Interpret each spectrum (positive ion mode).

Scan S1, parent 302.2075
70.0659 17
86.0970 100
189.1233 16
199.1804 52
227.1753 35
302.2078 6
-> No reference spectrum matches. No formula scored well. Small ions: 86.0970 C5H12N+. Possible markers: 86.0970 (leucine or isoleucine immonium). tR 103 s.

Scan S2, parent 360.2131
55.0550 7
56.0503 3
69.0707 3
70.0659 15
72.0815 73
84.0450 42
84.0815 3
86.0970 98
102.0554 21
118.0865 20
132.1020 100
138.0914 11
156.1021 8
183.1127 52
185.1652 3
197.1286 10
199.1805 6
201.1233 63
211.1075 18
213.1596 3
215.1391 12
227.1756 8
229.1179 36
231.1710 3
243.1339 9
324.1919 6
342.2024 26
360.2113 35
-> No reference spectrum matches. No formula scored well. Small ions: 156.1021 C8H14NO2+, 138.0914 C8H12NO+, 132.1020 C6H14NO2+, 118.0865 C5H12NO2+, 102.0554 C4H8NO2+, 86.0970 C5H12N+, 84.0450 C4H6NO+. Possible markers: 86.0970 (leucine or isoleucine immonium), 84.0450 (glutamate or glutamine fragment). tR 109 s.

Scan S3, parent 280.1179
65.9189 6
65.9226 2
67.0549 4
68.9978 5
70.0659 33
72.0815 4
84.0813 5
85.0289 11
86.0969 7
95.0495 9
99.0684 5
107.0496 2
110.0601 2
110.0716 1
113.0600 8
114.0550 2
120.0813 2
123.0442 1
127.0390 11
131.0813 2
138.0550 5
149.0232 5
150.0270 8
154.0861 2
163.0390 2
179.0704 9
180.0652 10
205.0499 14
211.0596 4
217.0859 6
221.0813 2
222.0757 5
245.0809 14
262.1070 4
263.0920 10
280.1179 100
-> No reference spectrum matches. No formula scored well. Small ions: 149.0232 C8H5O3+, 138.0550 C7H8NO2+, 131.0813 C5H11N2O2+, 127.0390 C6H7O3+, 120.0813 C8H10N+, 113.0600 C6H9O2+, 107.0496 C7H7O+, 95.0495 C6H7O+, 86.0969 C5H12N+, 85.0289 C4H5O2+, 84.0813 C5H10N+. Possible markers: 149.0232 (phthalate), 86.0969 (leucine or isoleucine immonium). tR 100 s.

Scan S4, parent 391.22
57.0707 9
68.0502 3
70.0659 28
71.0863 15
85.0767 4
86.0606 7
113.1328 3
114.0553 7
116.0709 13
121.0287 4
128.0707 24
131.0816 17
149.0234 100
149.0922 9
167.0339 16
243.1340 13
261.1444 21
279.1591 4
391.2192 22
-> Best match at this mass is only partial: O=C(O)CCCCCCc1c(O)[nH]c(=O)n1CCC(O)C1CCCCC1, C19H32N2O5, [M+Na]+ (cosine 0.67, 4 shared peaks). No formula scored well. Small ions: 149.0922 C5H13N2O3+, 149.0234 C8H5O3+, 131.0816 C5H11N2O2+, 128.0707 C6H10NO2+, 116.0709 C5H10NO2+, 114.0553 C5H8NO2+, 86.0606 C4H8NO+. Possible markers: 149.0234 (phthalate). tR 107 s.

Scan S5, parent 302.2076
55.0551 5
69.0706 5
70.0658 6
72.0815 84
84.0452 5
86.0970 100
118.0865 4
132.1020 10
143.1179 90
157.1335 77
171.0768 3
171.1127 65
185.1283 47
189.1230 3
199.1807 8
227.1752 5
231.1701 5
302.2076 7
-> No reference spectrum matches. No formula scored well. Small ions: 171.1127 C8H15N2O2+, 157.1335 C8H17N2O+, 143.1179 C7H15N2O+, 132.1020 C6H14NO2+, 86.0970 C5H12N+. Possible markers: 86.0970 (leucine or isoleucine immonium). tR 108 s.

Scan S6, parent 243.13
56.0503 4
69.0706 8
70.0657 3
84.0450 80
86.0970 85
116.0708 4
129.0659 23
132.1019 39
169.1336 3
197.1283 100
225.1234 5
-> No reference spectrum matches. No formula scored well. Small ions: 132.1019 C6H14NO2+. tR 108 s.

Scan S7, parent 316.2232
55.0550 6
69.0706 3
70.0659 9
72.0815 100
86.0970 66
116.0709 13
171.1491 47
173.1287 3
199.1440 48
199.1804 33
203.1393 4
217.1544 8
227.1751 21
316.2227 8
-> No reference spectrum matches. No formula scored well. Small ions: 171.1491 C9H19N2O+, 116.0709 C5H10NO2+, 86.0970 C5H12N+. Possible markers: 86.0970 (leucine or isoleucine immonium). tR 104 s.

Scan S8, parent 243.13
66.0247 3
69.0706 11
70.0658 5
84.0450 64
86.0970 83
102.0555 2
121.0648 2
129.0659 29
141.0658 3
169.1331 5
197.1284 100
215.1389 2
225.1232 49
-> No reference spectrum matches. No formula scored well. Small ions: 84.0450 C4H6NO+. Possible markers: 84.0450 (glutamate or glutamine fragment). tR 103 s.

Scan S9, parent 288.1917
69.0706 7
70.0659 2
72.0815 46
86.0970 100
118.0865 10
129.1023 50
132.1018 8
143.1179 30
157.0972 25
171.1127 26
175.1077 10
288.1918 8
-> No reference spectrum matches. No formula scored well. Small ions: 171.1127 C8H15N2O2+, 157.0972 C7H13N2O2+, 143.1179 C7H15N2O+, 132.1018 C6H14NO2+, 129.1023 C6H13N2O+, 118.0865 C5H12NO2+, 86.0970 C5H12N+. Possible markers: 86.0970 (leucine or isoleucine immonium). tR 109 s.

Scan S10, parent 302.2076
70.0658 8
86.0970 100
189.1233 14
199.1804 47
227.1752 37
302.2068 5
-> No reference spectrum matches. No formula scored well. Small ions: 86.0970 C5H12N+. Possible markers: 86.0970 (leucine or isoleucine immonium). tR 101 s.

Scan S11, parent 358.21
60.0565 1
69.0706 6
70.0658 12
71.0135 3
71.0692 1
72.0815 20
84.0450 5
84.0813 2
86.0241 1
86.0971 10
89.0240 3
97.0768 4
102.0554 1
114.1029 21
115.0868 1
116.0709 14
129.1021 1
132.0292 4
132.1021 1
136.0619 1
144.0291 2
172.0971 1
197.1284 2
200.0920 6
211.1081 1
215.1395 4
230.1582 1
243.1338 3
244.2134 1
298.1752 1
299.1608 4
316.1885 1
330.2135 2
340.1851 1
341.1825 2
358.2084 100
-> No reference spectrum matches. No formula scored well. Small ions: 144.0291 C5H6NO4+, 116.0709 C5H10NO2+, 114.1029 C5H12N3+, 86.0971 C5H12N+, 84.0813 C5H10N+, 84.0450 C4H6NO+. Possible markers: 86.0971 (leucine or isoleucine immonium), 84.0450 (glutamate or glutamine fragment). tR 105 s.

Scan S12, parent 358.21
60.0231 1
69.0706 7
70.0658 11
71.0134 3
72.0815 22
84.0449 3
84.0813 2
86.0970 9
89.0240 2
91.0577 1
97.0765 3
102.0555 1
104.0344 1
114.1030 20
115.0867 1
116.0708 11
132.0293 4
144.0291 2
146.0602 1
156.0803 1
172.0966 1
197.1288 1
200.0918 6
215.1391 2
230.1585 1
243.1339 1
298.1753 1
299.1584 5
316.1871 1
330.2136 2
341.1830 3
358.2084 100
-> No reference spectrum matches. No formula scored well. Small ions: 144.0291 C5H6NO4+, 116.0708 C5H10NO2+, 115.0867 C5H11N2O+, 114.1030 C5H12N3+, 97.0765 C5H9N2+, 86.0970 C5H12N+, 84.0813 C5H10N+, 84.0449 C4H6NO+. Possible markers: 86.0970 (leucine or isoleucine immonium). tR 107 s.

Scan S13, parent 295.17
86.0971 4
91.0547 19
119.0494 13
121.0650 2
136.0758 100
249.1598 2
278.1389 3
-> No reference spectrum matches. No formula scored well. Small ions: 91.0547 C7H7+. Possible markers: 91.0547 (benzyl or tropylium). tR 102 s.

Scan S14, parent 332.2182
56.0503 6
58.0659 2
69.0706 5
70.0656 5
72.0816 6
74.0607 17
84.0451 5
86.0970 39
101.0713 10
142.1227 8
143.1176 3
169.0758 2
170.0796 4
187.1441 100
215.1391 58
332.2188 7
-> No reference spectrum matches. No formula scored well. Small ions: 142.1227 C8H16NO+, 101.0713 C4H9N2O+, 86.0970 C5H12N+, 70.0656 C4H8N+. Possible markers: 86.0970 (leucine or isoleucine immonium). tR 103 s.

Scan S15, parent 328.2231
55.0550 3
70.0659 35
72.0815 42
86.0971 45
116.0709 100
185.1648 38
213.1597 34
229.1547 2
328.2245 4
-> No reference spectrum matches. No formula scored well. Small ions: 116.0709 C5H10NO2+, 86.0971 C5H12N+. Possible markers: 86.0971 (leucine or isoleucine immonium). tR 109 s.

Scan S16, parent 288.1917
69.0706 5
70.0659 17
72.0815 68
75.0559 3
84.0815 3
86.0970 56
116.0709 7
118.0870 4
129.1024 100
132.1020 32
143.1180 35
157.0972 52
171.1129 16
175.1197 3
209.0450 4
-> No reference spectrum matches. No formula scored well. Small ions: 171.1129 C8H15N2O2+, 157.0972 C7H13N2O2+, 143.1180 C7H15N2O+, 132.1020 C6H14NO2+, 129.1024 C6H13N2O+, 116.0709 C5H10NO2+, 86.0970 C5H12N+. Possible markers: 86.0970 (leucine or isoleucine immonium). tR 105 s.

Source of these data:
Species: Penicillium brevicompactum
Mass spectrometer: Q Exactive Plus
Preparation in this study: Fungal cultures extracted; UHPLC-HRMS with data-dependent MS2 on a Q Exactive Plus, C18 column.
Method: UHPLC-HRMS ddMS2 C18 Q Exactive Plus
Data set: environmental fungi dataset 01
